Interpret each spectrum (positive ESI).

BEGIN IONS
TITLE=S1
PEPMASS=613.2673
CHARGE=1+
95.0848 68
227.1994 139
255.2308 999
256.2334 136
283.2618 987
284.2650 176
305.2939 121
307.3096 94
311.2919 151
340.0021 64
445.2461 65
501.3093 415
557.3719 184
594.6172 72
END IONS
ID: Small ions: 95.0848 C7H11+. No confident formula. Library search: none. RT 52.8 min.

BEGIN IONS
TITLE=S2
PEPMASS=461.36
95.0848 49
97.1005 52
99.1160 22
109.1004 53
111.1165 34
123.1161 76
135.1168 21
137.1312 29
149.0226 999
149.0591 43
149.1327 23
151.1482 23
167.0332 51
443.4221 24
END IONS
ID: Small ions: 123.1161 C9H15+, 109.1004 C8H13+, 97.1005 C7H13+. No confident formula. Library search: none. RT 52.5 min.

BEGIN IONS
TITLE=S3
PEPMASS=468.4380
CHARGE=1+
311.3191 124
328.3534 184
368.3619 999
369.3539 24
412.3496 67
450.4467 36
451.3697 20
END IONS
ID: No confident formula. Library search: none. RT 51.7 min.

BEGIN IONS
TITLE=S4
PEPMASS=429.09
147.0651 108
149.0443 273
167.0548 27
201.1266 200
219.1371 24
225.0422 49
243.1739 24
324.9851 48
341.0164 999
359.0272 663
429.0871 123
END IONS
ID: Reads as siloxane background ion. (p = 0.95). RT 51.2 min.

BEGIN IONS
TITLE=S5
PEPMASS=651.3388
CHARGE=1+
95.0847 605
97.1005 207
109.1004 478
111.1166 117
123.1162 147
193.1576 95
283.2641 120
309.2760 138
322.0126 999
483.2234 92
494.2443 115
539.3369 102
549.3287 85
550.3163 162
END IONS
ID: Small ions: 109.1004 C8H13+, 97.1005 C7H13+, 95.0847 C7H11+. No confident formula. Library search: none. RT 53.4 min.

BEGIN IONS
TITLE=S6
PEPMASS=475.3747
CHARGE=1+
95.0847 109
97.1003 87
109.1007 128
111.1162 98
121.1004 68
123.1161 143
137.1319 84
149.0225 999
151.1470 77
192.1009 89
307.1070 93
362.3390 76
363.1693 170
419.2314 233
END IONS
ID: Small ions: 123.1161 C9H15+, 109.1007 C8H13+, 95.0847 C7H11+. No confident formula. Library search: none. RT 51.3 min.

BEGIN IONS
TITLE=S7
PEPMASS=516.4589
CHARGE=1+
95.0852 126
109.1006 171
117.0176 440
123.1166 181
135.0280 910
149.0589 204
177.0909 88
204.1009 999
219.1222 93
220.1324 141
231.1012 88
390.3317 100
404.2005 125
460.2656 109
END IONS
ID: Small ions: 123.1166 C9H15+, 109.1006 C8H13+, 95.0852 C7H11+. No confident formula. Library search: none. RT 54.3 min.

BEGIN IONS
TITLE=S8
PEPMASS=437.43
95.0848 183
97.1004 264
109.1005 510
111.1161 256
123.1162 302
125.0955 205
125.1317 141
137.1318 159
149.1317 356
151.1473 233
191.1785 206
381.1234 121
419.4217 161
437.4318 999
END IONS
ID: Small ions: 149.1317 C11H17+, 123.1162 C9H15+, 109.1005 C8H13+. No confident formula. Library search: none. RT 52.2 min.

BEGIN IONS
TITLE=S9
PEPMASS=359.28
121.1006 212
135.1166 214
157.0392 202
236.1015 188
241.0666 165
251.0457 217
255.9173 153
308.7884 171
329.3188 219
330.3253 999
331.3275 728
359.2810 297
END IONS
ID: Small ions: 135.1166 C10H15+, 121.1006 C9H13+. No confident formula. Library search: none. RT 53.6 min.

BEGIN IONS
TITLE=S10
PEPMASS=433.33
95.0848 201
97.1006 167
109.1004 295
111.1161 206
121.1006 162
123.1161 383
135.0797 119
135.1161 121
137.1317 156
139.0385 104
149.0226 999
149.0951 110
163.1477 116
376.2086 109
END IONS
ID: Small ions: 123.1161 C9H15+, 111.1161 C8H15+, 109.1004 C8H13+. No confident formula. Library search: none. RT 53.8 min.

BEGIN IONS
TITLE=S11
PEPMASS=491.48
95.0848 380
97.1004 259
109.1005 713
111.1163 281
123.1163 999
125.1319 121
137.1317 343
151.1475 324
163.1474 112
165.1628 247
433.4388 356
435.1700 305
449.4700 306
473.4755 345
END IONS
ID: Small ions: 123.1163 C9H15+, 109.1005 C8H13+, 95.0848 C7H11+. No confident formula. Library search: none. RT 52.9 min.

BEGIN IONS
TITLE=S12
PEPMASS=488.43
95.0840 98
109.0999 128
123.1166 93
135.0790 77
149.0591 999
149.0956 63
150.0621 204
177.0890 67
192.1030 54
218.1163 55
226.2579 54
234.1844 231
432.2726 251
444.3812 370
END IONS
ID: Small ions: 149.0956 C10H13O+, 123.1166 C9H15+, 109.0999 C8H13+. No confident formula. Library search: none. RT 53.4 min.

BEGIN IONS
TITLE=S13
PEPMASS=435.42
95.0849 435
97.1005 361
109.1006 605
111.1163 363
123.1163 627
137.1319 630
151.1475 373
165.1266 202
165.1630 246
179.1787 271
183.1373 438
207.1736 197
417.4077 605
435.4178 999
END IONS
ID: Small ions: 137.1319 C10H17+, 123.1163 C9H15+, 109.1006 C8H13+. No confident formula. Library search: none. RT 54.0 min.

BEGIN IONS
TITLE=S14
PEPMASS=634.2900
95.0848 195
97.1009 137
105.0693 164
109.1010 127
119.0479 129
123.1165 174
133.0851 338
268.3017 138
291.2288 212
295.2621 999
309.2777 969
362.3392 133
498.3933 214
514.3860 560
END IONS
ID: Small ions: 123.1165 C9H15+, 105.0693 C8H9+, 95.0848 C7H11+. No confident formula. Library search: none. RT 53.3 min.

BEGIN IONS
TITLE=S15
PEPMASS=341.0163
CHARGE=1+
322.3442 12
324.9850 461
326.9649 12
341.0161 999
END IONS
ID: No confident formula. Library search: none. RT 50.5 min.

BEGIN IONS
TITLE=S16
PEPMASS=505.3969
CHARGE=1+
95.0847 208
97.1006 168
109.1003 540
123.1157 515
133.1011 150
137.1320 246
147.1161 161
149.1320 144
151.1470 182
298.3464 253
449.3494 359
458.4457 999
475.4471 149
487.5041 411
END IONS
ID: Small ions: 137.1320 C10H17+, 123.1157 C9H15+, 109.1003 C8H13+. No confident formula. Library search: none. RT 51.8 min.

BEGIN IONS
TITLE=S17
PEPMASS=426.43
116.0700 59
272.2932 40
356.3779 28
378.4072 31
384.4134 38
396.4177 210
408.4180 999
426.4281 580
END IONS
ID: Small ions: 116.0700 C5H10NO2+. No confident formula. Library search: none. RT 51.4 min.

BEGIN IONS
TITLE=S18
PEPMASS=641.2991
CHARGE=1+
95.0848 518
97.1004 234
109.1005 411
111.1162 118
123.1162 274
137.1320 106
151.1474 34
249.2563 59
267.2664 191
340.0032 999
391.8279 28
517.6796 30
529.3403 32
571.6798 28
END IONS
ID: Small ions: 123.1162 C9H15+, 109.1005 C8H13+, 95.0848 C7H11+. No confident formula. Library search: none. RT 52.8 min.

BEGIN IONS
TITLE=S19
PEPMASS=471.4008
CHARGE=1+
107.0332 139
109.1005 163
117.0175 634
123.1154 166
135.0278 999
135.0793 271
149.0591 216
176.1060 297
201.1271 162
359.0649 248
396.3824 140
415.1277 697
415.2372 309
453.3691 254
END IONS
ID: Small ions: 123.1154 C9H15+, 109.1005 C8H13+. No confident formula. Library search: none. RT 53.4 min.

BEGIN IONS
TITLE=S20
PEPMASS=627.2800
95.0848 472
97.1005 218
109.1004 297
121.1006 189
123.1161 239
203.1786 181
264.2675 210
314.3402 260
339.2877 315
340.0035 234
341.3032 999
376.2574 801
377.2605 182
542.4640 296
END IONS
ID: Small ions: 123.1161 C9H15+, 109.1004 C8H13+, 95.0848 C7H11+. No confident formula. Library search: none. RT 50.6 min.

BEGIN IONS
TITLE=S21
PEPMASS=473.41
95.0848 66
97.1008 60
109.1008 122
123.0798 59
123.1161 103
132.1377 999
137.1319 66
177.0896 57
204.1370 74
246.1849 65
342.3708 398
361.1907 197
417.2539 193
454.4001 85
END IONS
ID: Small ions: 132.1377 C7H18NO+, 123.1161 C9H15+, 109.1008 C8H13+. No confident formula. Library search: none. RT 53.7 min.

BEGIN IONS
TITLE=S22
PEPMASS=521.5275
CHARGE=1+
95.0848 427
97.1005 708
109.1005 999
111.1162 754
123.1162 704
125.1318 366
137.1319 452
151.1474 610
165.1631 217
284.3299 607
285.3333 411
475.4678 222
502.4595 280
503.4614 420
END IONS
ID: Small ions: 111.1162 C8H15+, 109.1005 C8H13+, 97.1005 C7H13+. No confident formula. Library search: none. RT 54.0 min.

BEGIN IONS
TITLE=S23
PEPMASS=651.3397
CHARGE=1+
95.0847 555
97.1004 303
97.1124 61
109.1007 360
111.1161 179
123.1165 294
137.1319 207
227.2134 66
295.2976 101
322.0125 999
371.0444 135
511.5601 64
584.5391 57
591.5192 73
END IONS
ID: Small ions: 109.1007 C8H13+, 97.1004 C7H13+, 95.0847 C7H11+. No confident formula. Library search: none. RT 52.3 min.

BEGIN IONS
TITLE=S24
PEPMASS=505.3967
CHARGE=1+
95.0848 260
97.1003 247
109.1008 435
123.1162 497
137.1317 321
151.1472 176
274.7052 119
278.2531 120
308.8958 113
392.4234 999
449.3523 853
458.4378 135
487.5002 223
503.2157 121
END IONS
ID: Small ions: 137.1317 C10H17+, 123.1162 C9H15+, 109.1008 C8H13+. No confident formula. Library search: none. RT 52.8 min.

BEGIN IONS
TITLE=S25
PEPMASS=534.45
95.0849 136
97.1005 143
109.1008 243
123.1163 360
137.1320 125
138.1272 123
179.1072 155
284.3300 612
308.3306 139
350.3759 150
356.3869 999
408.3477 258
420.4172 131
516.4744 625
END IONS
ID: Small ions: 123.1163 C9H15+, 109.1008 C8H13+, 97.1005 C7H13+. No confident formula. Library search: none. RT 53.5 min.

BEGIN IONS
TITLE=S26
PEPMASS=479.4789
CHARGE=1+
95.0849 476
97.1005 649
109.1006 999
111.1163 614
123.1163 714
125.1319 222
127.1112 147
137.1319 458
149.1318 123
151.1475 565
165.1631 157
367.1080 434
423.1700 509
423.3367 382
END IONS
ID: Small ions: 123.1163 C9H15+, 109.1006 C8H13+, 97.1005 C7H13+. No confident formula. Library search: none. RT 50.4 min.

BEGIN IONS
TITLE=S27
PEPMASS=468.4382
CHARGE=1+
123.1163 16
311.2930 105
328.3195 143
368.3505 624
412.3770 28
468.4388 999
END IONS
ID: No confident formula. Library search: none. RT 52.7 min.

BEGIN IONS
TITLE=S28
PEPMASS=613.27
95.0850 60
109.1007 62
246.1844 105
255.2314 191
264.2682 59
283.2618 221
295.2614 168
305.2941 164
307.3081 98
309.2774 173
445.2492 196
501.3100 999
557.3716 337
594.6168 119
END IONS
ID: Small ions: 109.1007 C8H13+, 95.0850 C7H11+. No confident formula. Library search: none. RT 53.9 min.

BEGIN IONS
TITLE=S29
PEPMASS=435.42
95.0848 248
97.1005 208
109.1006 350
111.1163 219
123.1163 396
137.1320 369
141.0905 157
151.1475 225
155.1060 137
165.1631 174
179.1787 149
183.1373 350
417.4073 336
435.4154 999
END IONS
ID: Small ions: 137.1320 C10H17+, 123.1163 C9H15+, 109.1006 C8H13+. No confident formula. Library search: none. RT 52.0 min.

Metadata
Organism or sample type: Homo sapiens
Acquired on: LTQ Orbitrap Velos
Method: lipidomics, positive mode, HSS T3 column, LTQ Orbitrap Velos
Treatment: icMERS-CoV infection
Time: 48 h
Material: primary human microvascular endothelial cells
Extract: MPLEx chloroform phase (lipids)
Data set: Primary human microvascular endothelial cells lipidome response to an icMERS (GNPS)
Keywords: omics, lipidomics, MERS-CoV
